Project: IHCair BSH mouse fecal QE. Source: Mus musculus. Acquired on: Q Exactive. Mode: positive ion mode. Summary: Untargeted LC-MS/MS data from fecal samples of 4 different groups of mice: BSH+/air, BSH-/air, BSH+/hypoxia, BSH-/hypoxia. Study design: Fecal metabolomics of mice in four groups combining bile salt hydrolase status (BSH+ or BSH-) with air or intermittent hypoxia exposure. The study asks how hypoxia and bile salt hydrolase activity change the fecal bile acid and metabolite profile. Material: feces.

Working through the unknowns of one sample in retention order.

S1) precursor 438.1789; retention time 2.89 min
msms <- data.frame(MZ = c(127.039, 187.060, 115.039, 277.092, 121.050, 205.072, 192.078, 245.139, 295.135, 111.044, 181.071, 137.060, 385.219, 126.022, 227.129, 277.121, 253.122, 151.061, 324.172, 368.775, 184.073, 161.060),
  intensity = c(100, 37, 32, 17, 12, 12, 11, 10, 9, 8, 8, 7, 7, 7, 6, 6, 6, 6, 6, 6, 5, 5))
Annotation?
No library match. No confident formula. By mass alone: 151.061 C5H11O5+, 137.060 C8H9O2+, 127.039 C6H7O3+, 121.050 C4H9O4+, 115.039 C5H7O3+, 111.044 C6H7O2+.

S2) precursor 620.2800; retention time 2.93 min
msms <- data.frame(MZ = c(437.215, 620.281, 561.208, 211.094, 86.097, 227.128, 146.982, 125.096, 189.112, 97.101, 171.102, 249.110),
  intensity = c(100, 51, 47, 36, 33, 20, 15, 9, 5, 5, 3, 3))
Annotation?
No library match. No confident formula. Neutral losses: C3H9N to 561.208. By mass alone: 125.096 C8H13O+, 86.097 C5H12N+.

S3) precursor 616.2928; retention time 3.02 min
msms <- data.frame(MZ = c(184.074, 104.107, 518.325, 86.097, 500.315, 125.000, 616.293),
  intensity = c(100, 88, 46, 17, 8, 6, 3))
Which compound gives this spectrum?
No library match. No confident formula. By mass alone: 104.107 C5H14NO+, 86.097 C5H12N+. Often a marker: 104.107 (choline); isomers are possible.

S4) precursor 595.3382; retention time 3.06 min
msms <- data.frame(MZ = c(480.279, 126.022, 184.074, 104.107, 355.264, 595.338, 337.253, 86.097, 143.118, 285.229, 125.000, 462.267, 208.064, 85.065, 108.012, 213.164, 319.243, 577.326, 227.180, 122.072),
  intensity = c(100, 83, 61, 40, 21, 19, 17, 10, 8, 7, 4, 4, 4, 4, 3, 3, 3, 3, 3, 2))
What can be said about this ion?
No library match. No confident formula. By mass alone: 143.118 C7H15N2O+, 104.107 C5H14NO+, 86.097 C5H12N+. Often a marker: 104.107 (choline); isomers are possible.

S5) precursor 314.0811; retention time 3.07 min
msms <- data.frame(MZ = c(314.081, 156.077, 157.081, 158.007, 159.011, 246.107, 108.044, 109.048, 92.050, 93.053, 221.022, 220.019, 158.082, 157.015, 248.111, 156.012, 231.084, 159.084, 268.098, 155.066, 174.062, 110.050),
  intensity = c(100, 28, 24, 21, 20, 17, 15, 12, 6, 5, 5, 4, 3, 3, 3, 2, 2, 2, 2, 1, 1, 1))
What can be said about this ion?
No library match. No confident formula. By mass alone: 156.077 C6H10N3O2+, 108.044 C6H6NO+, 92.050 C6H6N+.

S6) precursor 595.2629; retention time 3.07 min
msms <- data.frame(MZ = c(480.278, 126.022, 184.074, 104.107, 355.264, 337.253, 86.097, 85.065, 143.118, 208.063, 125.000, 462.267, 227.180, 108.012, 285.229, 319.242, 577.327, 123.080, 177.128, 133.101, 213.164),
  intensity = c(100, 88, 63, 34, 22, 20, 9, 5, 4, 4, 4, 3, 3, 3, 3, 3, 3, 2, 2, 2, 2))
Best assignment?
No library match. No confident formula. By mass alone: 104.107 C5H14NO+, 86.097 C5H12N+. Often a marker: 104.107 (choline); isomers are possible.

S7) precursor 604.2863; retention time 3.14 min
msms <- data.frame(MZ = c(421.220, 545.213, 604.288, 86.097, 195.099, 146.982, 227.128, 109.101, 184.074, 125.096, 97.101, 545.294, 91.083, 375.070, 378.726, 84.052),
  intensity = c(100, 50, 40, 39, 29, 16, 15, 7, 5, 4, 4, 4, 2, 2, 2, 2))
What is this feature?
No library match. Formula candidates: C26H48NNaO11P+, score 0.23. Neutral losses: C3H9N to 545.213. By mass alone: 109.101 C8H13+, 86.097 C5H12N+.

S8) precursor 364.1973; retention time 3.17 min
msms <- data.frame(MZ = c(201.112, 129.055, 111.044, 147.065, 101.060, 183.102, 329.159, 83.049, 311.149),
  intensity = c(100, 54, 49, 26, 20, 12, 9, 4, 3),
  label = c("C10H17O4+", "C6H9O3+", "C6H7O2+", "C6H11O4+", "C5H9O2+", "C10H15O3+", "C16H25O7+ (H2O + NH3 lost)", "C5H7O+", NA))
Best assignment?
Tentatively 6-[4-(5-carboxypentanoyloxy)butoxy]-6-oxohexanoic acid, O=C(O)CCCCC(=O)OCCCCOC(=O)CCCCC(=O)O (C16H26O8, [M+NH4]+).
Possible structures for C16H26O8 [M+NH4]+ (probability): 6-[4-(5-carboxypentanoyloxy)butoxy]-6-oxohexanoic acid, O=C(O)CCCCC(=O)OCCCCOC(=O)CCCCC(=O)O (63%) | 6-[3-(5-carboxypentanoyloxy)butoxy]-6-oxohexanoic acid, CC(CCOC(=O)CCCCC(=O)O)OC(=O)CCCCC(=O)O (15%) | not listed (22%)

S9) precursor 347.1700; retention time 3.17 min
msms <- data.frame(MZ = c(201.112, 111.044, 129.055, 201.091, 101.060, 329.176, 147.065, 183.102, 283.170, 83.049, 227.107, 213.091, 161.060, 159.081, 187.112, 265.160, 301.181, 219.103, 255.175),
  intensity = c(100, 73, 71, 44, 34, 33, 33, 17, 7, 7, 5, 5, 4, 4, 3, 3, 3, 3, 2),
  label = c("C10H17O4+", "C6H7O2+", "C6H9O3+", "C13H13O2+", "C5H9O2+", NA, "C6H11O4+", "C10H15O3+", NA, "C5H7O+", "C15H15O2+", "C14H13O2+", "C10H9O2+", "C11H11O+", NA, NA, NA, NA, NA))
Best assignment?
Ion C16H27O8+, likely [M+H]+ of C16H26O8; structure open.
Possible structures for C16H26O8 [M+H]+ (probability): 6-[4-(5-carboxypentanoyloxy)butoxy]-6-oxohexanoic acid, O=C(O)CCCCC(=O)OCCCCOC(=O)CCCCC(=O)O (46%) | 6-[3-(5-carboxypentanoyloxy)butoxy]-6-oxohexanoic acid, CC(CCOC(=O)CCCCC(=O)O)OC(=O)CCCCC(=O)O (15%) | CC(COC(=O)CCCCC(=O)O)COC(=O)CCCCC(=O)O (5%) | not listed (34%)

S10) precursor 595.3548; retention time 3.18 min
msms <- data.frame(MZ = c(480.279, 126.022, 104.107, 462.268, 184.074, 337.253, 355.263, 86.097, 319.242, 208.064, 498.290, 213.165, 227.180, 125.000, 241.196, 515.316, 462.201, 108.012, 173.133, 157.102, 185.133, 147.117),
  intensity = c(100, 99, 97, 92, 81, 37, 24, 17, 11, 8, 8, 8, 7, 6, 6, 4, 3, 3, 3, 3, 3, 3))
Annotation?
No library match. No confident formula. By mass alone: 104.107 C5H14NO+, 86.097 C5H12N+. Often a marker: 104.107 (choline); isomers are possible.

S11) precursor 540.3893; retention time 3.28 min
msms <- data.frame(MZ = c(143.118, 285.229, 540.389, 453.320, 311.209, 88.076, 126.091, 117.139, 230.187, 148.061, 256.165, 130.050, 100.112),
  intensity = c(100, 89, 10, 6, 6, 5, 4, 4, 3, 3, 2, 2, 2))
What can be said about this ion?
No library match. No confident formula. By mass alone: 143.118 C7H15N2O+, 88.076 C4H10NO+.

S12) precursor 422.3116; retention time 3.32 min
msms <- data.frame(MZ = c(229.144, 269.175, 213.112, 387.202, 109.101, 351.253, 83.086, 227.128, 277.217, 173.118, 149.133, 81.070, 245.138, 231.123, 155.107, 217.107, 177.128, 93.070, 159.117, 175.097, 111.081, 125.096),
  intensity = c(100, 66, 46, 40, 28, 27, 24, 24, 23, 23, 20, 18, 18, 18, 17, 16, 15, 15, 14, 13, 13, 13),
  label = c("C12H21O4+", NA, "C11H17O4+", NA, "C8H13+", "C21H35O4+ (H9NO3 lost)", "C6H11+", "C12H19O4+", "C18H29O2+", "C9H17O3+", "C11H17+", "C6H9+", NA, "C11H19O5+", "C9H15O2+", "C10H17O5+", "C12H17O+", "C7H9+", "C12H15+", "C8H15O4+", "C7H11O+", "C8H13O+"))
Best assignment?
A weak lead: MG 18:1;O3, C21H40O7, [M+NH4]+.

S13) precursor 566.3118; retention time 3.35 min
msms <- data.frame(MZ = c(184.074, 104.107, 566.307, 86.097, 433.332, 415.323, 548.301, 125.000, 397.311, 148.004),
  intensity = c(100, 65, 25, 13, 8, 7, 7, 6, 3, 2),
  label = c("C5H15NO4P+", "C5H14NO+", "precursor", "C5H12N+", NA, NA, "C26H47NO9P+ (H2O lost)", "C2H6O4P+", NA, NA))
Best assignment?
Ion formula probably C26H49NO10P+.

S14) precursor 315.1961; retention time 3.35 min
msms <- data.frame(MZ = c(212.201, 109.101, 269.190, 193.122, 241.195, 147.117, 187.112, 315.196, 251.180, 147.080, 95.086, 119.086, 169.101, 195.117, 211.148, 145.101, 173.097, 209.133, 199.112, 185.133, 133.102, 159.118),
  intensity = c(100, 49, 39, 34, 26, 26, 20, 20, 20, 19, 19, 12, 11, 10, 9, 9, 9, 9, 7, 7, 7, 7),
  label = c(NA, "C8H13+", "C19H25O+ (CH2O2 lost)", "C12H17O2+", "C18H25+ (C2H2O3 lost)", "C11H15+", "C13H15O+", "precursor", "C19H23+ (CH2O2 + H2O lost)", "C10H11O+", "C7H11+", "C9H11+", "C13H13+", "C15H15+", "C16H19+", "C11H13+", "C12H13O+", "C16H17+", "C14H15O+", "C14H17+", "C10H13+", "C12H15+"))
Best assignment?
Composition C20H27O3+; not identified further.
Possible structures (probability): CC(C)c1ccc2c(c1)C(=O)CC1C(C)(C(=O)O)CCCC21C as [M+H]+ (20%) | CC(C)(O)c1ccc2c(c1)C(O)CC1C(C)(C(=O)O)CCCC21C as [M+H-H2O]+ (11%) | CC(C)c1ccc2c(c1)C(OO)CC1C(C)(C(=O)O)CCCC21C as [M+H-H2O]+ (9%) | C=C1C(=O)C23CCC4C(C)(C(=O)O)CCCC4(C)C2C(O)CC1C3 as [M+H-H2O]+ (6%) | sphaeropsidin C, C=CC1(C)C=C2C(=O)CC3C(C)(C)CCCC3(C(=O)O)C2(O)CC1 as [M+H-H2O]+ (5%) | not listed (49%)

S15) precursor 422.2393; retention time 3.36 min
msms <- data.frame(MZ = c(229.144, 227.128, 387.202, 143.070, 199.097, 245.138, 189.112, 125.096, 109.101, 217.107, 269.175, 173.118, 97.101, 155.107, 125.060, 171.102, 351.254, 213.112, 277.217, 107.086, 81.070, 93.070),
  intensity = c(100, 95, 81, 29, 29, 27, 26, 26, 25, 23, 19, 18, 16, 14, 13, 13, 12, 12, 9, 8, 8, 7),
  label = c("C12H21O4+", "C12H19O4+", "C19H31O8+ (H2O + NH3 lost)", "C7H11O3+", "C10H15O4+", "C12H21O5+", "C9H17O4+", "C8H13O+", "C8H13+", "C10H17O5+", "C15H25O4+", "C9H17O3+", "C7H13+", "C9H15O2+", "C7H9O2+", "C9H15O3+", NA, "C11H17O4+", "C18H29O2+", "C8H11+", "C6H9+", "C7H9+"))
What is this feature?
Ion formula probably C19H36NO9+.

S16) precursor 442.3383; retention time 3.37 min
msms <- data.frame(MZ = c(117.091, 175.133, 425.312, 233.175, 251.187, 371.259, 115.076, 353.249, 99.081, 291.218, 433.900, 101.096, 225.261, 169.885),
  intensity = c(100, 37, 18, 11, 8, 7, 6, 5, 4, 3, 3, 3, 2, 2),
  label = c("C6H13O2+", "C9H19O3+", "C21H45O8+ (NH3 lost)", "C12H25O4+", "C12H27O5+", NA, "C6H11O2+", NA, "C6H11O+", NA, NA, NA, NA, NA))
Best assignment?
[M+NH4]+ of C21H44O8, probably PPG (7), CC(O)COC(C)COC(C)COC(C)COC(C)COC(C)COC(C)CO. Class: Organooxygen compounds.
Possible structures for C21H44O8 [M+NH4]+ (probability): PPG (7), CC(O)COC(C)COC(C)COC(C)COC(C)COC(C)COC(C)CO (76%) | CC(O)COCC(C)OCC(C)OCC(C)OCC(C)OCC(C)OCC(C)O (4%) | not listed (20%)

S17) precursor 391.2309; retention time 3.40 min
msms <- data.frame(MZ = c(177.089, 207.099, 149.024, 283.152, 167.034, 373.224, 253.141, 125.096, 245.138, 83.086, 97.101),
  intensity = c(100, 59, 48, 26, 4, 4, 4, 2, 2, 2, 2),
  label = c("C7H9N6+", "C8H11N6O+", "C8H5O3+", NA, "C8H7O4+", NA, NA, NA, NA, NA, NA))
Identity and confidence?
[M+H]+ of C15H30N6O6, probably Hexa(methoxymethyl)melamine, COCN(COC)c1nc(N(COC)COC)nc(N(COC)COC)n1. Class: Organonitrogen compounds.
Possible structures for C15H30N6O6 [M+H]+ (probability): Hexa(methoxymethyl)melamine, COCN(COC)c1nc(N(COC)COC)nc(N(COC)COC)n1 (78%) | not listed (22%)

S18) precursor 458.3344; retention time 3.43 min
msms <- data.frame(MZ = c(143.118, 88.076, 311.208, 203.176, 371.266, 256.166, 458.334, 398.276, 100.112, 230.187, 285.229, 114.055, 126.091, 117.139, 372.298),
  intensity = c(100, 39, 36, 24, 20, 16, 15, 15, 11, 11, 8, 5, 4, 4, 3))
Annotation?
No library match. Formula candidates: C22H44N5O5+, score 0.74. If right, neutral C22H43N5O5, [M+H]+. Assuming C22H44N5O5+: main product ions: 398.276 C19H36N5O4+, 371.266 C18H35N4O4+, 311.208 C15H27N4O3+, 285.229 C14H29N4O2+, 256.166 C12H22N3O3+, 230.187 C11H24N3O2+, 203.176 C10H23N2O2+, 143.118 C7H15N2O+, 114.055 C5H8NO2+, 100.112 C6H14N+, 88.076 C4H10NO+.

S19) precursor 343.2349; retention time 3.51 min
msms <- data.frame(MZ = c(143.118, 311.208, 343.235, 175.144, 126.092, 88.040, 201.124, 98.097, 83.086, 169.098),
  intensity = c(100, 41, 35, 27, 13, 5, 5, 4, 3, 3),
  label = c("C7H15N2O+", "C15H27N4O3+ (CH4O lost)", "precursor", "C8H19N2O2+", "C7H12NO+", "C3H6NO2+", "C9H17N2O3+", NA, NA, NA))
Best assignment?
Ion C16H31N4O4+, likely [M+H]+ of C16H30N4O4; structure open.
Possible structures for C16H30N4O4 [M+H]+ (probability): COC(=O)NCCCCCCNC(=O)NCCCCCCN=C=O (in silico) (18%) | not listed (82%)

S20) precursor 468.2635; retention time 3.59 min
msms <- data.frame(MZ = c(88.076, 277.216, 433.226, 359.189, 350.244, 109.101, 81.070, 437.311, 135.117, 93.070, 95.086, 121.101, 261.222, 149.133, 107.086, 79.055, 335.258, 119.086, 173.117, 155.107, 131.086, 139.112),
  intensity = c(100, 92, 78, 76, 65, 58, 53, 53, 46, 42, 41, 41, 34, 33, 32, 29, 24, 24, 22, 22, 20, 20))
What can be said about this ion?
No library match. No confident formula. Neutral losses: H2O + NH3 to 433.226. By mass alone: 173.117 C9H17O3+, 155.107 C9H15O2+, 149.133 C11H17+, 139.112 C9H15O+, 135.117 C10H15+, 131.086 C10H11+, 121.101 C9H13+, 119.086 C9H11+, 109.101 C8H13+, 107.086 C8H11+, 95.086 C7H11+, 93.070 C7H9+, 88.076 C4H10NO+, 81.070 C6H9+, 79.055 C6H7+.

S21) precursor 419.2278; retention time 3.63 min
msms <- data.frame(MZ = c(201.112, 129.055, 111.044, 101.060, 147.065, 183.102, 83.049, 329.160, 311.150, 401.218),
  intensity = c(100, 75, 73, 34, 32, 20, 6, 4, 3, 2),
  label = c("C10H17O4+", "C6H9O3+", "C6H7O2+", "C5H9O2+", "C6H11O4+", "C10H15O3+", "C5H7O+", "C16H25O7+ (C4H10O2 lost)", NA, NA))
What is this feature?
Tentatively (AA-BD)2 linear, O=C(O)CCCCC(=O)OCCCCOC(=O)CCCCC(=O)OCCCCO (C20H34O9, [M+H]+). Class: Hydroxy acids and derivatives.
Possible structures for C20H34O9 [M+H]+ (probability): (AA-BD)2 linear, O=C(O)CCCCC(=O)OCCCCOC(=O)CCCCC(=O)OCCCCO (61%) | not listed (39%)

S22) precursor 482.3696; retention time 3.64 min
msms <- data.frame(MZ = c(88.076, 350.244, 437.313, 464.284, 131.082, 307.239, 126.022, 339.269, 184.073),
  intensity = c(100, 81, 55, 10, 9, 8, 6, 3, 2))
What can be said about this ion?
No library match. Formula candidates: C24H52NO8+, score 0.48. Neutral losses: C2H7N to 437.313. By mass alone: 131.082 C5H11N2O2+, 88.076 C4H10NO+.
